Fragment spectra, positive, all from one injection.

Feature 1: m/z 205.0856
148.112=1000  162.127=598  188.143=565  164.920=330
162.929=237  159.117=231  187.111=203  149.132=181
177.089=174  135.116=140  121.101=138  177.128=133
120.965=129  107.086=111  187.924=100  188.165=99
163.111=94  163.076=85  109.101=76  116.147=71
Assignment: Ion formula probably C12H13O3+. The call may need more than this one scan. RT 44.8 min.

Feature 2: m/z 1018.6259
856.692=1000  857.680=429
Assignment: Ion formula probably C50H93NNaO18+. This scan alone may not settle the call. RT 44.9 min.

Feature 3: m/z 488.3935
327.252=1000[C19H35O4+]  127.111=676[C8H15O+]  109.101=224[C8H13+]  376.213=48
201.149=28  432.318=17  455.340=17  210.756=16
99.104=15  430.480=14  254.316=14
Assignment: Ion formula probably C27H54NO6+. RT 44.9 min.

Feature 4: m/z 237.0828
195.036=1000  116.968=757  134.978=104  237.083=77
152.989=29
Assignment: Likely calcium adduct ion: CaC8H21O3S+. Estimated probability 0.93. RT 45.0 min.

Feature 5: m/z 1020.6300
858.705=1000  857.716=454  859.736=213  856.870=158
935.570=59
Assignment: Ion formula probably C50H93NNaO18+. The selected precursor is its M+2 isotope peak. RT 45.1 min.

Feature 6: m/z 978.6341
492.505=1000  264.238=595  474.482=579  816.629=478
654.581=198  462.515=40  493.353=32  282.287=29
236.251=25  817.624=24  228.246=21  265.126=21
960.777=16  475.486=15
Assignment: Ion formula C50H92NO17+; adduct and structure open. This scan alone may not settle the call. Much of the strong signal is not assigned to this ion. RT 45.1 min.

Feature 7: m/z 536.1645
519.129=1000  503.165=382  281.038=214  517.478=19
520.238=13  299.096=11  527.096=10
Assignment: Likely siloxane background ion. This scan alone may not settle the call. Estimated probability 0.93. RT 45.1 min.

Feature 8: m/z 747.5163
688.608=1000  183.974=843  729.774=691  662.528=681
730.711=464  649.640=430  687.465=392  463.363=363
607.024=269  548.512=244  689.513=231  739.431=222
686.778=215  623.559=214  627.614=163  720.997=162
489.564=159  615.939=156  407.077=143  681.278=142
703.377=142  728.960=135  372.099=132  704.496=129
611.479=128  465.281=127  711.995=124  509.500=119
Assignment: Ion formula probably C40H76O10P+. This ion alone may not settle the call. RT 45.3 min.

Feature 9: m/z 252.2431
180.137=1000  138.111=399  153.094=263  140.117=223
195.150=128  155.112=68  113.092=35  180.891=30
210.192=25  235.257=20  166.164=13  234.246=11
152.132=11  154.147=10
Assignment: Ion formula C15H30N3+; adduct and structure open. This scan alone may not settle the call. Much of the strong signal is not assigned to this ion. RT 45.4 min.

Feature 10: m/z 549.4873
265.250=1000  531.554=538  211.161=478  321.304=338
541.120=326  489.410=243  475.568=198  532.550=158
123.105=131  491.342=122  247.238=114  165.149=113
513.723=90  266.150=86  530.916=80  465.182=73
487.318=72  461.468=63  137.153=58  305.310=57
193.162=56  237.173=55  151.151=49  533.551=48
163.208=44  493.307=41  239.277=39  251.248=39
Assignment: Ion formula C35H65O4+; adduct and structure open. This scan alone may not settle the call. RT 45.5 min.

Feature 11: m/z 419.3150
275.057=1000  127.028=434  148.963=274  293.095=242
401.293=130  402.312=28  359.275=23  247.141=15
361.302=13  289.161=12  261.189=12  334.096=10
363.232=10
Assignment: Ion formula C26H43O4+; adduct and structure open. This scan alone may not settle the call. Much of the strong signal is not assigned to this ion. RT 45.6 min.

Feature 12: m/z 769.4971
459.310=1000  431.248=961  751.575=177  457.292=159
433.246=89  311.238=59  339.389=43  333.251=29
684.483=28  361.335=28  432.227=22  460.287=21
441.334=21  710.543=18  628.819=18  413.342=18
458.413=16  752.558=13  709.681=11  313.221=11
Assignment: Ion formula probably C40H75NaO10P+. This ion alone may not settle the call. RT 45.7 min.

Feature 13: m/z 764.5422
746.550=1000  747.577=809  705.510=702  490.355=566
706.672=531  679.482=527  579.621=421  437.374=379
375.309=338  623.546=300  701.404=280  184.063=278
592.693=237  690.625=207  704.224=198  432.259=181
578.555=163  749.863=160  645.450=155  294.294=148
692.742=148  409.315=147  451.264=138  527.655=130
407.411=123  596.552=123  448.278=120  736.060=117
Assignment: Ion formula probably C40H79NO10P+. This scan alone may not settle the call. RT 45.8 min.

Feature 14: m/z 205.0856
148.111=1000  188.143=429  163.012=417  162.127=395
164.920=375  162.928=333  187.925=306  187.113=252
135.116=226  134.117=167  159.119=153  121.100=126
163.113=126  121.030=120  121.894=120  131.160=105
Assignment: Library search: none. Formula: undetermined. RT 45.9 min.

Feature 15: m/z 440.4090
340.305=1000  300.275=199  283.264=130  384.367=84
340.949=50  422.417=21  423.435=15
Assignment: Ion formula probably C27H54NO3+. This scan alone may not settle the call. Much of the strong signal is not assigned to this ion. RT 46.0 min.

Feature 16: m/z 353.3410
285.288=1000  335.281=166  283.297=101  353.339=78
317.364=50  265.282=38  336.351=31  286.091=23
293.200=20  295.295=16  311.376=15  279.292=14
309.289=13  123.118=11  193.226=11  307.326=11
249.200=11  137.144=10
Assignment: Ion formula C23H45O2+; adduct and structure open. This scan alone may not settle the call. Much of the strong signal is not assigned to this ion. RT 46.0 min.

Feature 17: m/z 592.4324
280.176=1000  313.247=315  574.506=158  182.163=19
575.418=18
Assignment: Ion formula C31H63NO7P+; adduct and structure open. This scan alone may not settle the call. RT 46.3 min.

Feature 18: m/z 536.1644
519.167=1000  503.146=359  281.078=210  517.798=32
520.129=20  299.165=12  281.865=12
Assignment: Likely siloxane background ion. This scan alone may not settle the call. Estimated probability 0.93. RT 46.4 min.

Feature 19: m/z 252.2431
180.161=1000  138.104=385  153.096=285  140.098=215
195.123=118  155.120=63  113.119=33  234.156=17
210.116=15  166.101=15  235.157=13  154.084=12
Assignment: Ion formula C15H30N3+; adduct and structure open. This scan alone may not settle the call. Much of the strong signal is not assigned to this ion. RT 46.6 min.

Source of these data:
Source: Homo sapiens
Mass spectrometer: LTQ Orbitrap Velos
Preparation in this study: MPLEx chloroform/methanol extraction; lipid (organic) phase analysed by LC-MS/MS on LTQ Orbitrap Velos, positive mode, HSS T3 column.
Run details: treatment: mock infection; extract: MPLEx chloroform/methanol, organic phase; material: primary human airway epithelial cells; method: lipidomics, positive mode, LTQ Orbitrap Velos, HSS T3 column; time: 36 h
Dataset: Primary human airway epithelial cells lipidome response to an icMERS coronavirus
